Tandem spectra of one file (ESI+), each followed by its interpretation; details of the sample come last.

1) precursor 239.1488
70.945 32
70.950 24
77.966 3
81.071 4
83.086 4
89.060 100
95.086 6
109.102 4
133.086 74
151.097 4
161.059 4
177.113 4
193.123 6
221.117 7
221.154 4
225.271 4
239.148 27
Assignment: [M+H]+ of C10H22O6; probably pentaethylene glycol, OCCOCCOCCOCCOCCO or a near isomer. Class: Organooxygen compounds. Retention time: 25.9 min.
Peak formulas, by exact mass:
- 239.148 = C10H23O6+ (precursor)
- 177.113 = C8H17O4+ (C2H6O2 lost)
- 133.086 = C6H13O3+
- 95.086 = C7H11+
- 89.060 = C4H9O2+
- 81.071 = C6H9+
Ranked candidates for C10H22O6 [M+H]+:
- pentaethylene glycol, OCCOCCOCCOCCOCCO (43%)
- something else (57%)

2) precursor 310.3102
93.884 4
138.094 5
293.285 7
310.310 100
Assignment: Best ion formula, uncertain: C20H40NO+. Retention time: 25.9 min.

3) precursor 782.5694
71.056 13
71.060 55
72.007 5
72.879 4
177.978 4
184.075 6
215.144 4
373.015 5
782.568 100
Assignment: Composition C42H82NNaO8P+; not identified further. This scan alone may not settle the call. Retention time: 26.0 min.

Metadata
Sample origin: Mus musculus
Instrument: Q Exactive
Extract: chloroform lipid extract, 3x diluted
Material: whole brain
Genotype: wild type
Project: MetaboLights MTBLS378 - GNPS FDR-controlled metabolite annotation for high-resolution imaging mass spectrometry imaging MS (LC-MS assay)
Tags: GNPS Metabolomics MetaboLights
